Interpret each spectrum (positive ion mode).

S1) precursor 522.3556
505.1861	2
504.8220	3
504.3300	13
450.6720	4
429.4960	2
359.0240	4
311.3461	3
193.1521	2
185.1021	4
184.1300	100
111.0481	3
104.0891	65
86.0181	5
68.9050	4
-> The ion is C26H53NO7P+. This scan alone may not settle the call. Much of the strong signal is not assigned to this ion. Retention time: 2196 s.

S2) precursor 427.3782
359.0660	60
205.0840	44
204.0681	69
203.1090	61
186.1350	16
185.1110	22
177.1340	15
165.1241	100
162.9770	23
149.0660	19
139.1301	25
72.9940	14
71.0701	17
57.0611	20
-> Best ion formula, uncertain: C26H51O4+. This scan alone may not settle the call. Much of the strong signal is not assigned to this ion. Retention time: 2197 s.

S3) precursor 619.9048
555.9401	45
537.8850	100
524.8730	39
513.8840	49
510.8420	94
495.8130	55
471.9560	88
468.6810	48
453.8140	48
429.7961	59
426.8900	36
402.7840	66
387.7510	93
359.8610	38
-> Reads as inorganic or metal-containing ion. Retention time: 2196 s.

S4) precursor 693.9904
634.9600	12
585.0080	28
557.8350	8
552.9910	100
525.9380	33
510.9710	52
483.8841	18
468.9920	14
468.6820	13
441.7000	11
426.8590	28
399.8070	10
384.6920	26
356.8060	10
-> Reads as inorganic or metal-containing ion. Retention time: 2198 s.

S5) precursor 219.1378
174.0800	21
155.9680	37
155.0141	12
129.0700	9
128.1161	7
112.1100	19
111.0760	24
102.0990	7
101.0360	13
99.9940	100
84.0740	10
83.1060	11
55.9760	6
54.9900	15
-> Losses from the precursor: C2H7N to 174.0800. Retention time: 2197 s.

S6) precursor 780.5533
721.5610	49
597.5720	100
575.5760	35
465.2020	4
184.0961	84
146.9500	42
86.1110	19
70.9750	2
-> Likely the lipid PC 34:2 (C42H80NO8P, [M+Na]+). This ion alone may not settle the call. Retention time: 2197 s.
Peak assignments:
- 575.5760 C39H75O2+
- 184.0961 C9H14NO3+

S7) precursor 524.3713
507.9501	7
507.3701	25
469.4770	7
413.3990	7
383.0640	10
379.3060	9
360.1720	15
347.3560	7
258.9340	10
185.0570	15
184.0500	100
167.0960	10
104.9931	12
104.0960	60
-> Best ion formula, uncertain: C26H55NO7P+. This scan alone may not settle the call. Retention time: 2198 s.

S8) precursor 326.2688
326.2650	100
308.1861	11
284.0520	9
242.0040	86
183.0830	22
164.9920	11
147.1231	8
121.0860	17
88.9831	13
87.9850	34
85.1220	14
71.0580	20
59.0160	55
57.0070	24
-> No annotation. Retention time: 2198 s.

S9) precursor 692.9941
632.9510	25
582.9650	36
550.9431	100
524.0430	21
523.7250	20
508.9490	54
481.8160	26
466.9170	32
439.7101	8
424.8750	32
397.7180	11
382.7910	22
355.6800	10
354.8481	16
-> Reads as inorganic or metal-containing ion. Retention time: 2198 s.

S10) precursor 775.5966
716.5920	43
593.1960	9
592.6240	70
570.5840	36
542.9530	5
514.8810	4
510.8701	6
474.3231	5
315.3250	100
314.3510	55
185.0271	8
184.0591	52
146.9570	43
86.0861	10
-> Likely the lipid PC 34:2 (C42H80NO8P, [M+NH4]+). Retention time: 2195 s.
Peak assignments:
- 716.5920 C41H83NO6P+
- 315.3250 C20H43O2+
- 184.0591 C8H10NO4+

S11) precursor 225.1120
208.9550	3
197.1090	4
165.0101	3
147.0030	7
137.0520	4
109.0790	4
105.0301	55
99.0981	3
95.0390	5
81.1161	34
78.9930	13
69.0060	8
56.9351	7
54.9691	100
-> The ion is C12H17O4+. This scan alone may not settle the call. Much of the strong signal is not assigned to this ion. Retention time: 2197 s.

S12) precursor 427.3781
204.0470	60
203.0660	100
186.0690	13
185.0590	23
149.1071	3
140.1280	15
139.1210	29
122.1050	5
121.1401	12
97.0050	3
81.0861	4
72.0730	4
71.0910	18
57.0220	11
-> The ion is C26H51O4+. This scan alone may not settle the call. Much of the strong signal is not assigned to this ion. Retention time: 2196 s.

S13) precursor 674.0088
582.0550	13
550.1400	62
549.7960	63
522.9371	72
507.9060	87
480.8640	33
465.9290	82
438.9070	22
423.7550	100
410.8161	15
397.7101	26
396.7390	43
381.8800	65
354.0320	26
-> Reads as inorganic or metal-containing ion. Retention time: 2195 s.

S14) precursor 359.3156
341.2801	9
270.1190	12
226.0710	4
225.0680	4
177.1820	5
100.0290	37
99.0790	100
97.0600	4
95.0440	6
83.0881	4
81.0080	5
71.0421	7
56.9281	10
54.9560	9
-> Best ion formula, uncertain: C21H43O4+. This scan alone may not settle the call. Retention time: 2198 s.

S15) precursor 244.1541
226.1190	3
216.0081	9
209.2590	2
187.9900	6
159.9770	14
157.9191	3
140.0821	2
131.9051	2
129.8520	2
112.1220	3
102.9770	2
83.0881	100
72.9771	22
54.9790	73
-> Best ion formula, uncertain: C12H22NO4+. Much of the strong signal is not assigned to this ion. Retention time: 2196 s.

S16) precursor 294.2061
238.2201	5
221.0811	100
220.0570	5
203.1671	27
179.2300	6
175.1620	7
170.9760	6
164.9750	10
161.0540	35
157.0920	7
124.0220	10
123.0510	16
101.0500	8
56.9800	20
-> Best ion formula, uncertain: C17H28NO3+. Much of the strong signal is not assigned to this ion. Retention time: 2196 s.

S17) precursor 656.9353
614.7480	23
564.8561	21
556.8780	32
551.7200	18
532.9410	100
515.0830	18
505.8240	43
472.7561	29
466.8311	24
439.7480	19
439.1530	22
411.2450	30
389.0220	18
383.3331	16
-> Reads as inorganic or metal-containing ion. Retention time: 2196 s.

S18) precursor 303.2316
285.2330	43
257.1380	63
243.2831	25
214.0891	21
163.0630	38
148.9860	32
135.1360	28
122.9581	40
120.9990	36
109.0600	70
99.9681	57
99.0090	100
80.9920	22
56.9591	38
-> Best ion formula, uncertain: C20H31O2+. Much of the strong signal is not assigned to this ion. Retention time: 2197 s.

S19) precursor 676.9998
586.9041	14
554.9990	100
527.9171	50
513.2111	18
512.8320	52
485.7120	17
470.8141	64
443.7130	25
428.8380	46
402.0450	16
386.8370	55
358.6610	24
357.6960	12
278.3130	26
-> Reads as inorganic or metal-containing ion. Retention time: 2196 s.

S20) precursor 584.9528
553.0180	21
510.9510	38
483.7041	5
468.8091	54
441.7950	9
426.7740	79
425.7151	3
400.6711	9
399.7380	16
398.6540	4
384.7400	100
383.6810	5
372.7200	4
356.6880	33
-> Reads as inorganic or metal-containing ion. Retention time: 2195 s.

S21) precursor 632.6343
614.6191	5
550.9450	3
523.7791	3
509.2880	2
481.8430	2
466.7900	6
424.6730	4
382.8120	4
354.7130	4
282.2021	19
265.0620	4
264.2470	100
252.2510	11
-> The ion is C42H82NO2+. This scan alone may not settle the call. Retention time: 2196 s.

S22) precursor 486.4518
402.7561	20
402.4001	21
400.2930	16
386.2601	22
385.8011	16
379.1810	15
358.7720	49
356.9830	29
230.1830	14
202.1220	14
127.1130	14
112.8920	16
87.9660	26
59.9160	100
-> Best ion formula, uncertain: C29H60NO4+. Much of the strong signal is not assigned to this ion. Retention time: 2198 s.

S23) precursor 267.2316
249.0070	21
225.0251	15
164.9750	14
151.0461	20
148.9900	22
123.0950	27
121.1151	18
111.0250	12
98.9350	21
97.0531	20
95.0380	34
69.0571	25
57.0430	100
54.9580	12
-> Unknown. Retention time: 2197 s.

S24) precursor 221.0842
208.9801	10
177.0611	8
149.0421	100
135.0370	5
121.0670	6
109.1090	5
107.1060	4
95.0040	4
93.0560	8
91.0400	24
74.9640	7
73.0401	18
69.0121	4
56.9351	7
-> Candidate ion formulas, none certain: C9H17O4S+ 0.08. Retention time: 2196 s.

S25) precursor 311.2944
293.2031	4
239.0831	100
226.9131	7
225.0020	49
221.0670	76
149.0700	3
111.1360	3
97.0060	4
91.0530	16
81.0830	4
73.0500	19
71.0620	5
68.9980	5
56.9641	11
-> Best ion formula, uncertain: C20H39O2+. Much of the strong signal is not assigned to this ion. Retention time: 2196 s.

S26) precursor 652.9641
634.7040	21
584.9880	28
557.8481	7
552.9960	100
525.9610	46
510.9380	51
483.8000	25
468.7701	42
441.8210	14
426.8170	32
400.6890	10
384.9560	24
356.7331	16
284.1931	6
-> Reads as inorganic or metal-containing ion. Retention time: 2197 s.

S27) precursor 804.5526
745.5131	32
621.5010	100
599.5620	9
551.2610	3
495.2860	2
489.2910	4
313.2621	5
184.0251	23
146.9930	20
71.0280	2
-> C44H80NNaO8P+; most likely C44H80NO8P as [M+Na]+. No structure assigned. Class: Glycerophospholipids. This scan alone may not settle the call. Retention time: 2195 s.

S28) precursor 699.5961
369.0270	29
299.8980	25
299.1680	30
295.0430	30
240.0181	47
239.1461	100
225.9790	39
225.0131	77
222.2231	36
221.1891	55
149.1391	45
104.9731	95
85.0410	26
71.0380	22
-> No confident match or formula. Retention time: 2198 s.

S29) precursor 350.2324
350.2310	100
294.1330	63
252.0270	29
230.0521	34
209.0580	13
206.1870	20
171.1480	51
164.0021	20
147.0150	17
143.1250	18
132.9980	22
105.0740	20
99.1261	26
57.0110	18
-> Best ion formula, uncertain: C20H32NO4+. Much of the strong signal is not assigned to this ion. Retention time: 2197 s.

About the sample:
Source: Homo sapiens
Acquired on: Orbitrap Eclipse
Preparation in this study: NIST SRM 1950 plasma lipid extract, capillary nanoLC, nanoelectrospray, Orbitrap Eclipse; data-dependent MS/MS acquired in Orbitrap or linear ion trap.
Material: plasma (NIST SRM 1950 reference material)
Method: MS/MS in quadrupole linear ion trap
Data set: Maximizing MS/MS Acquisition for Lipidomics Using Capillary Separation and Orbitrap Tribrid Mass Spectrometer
Tags: lipidomics, nanoLC, tribrid instrument
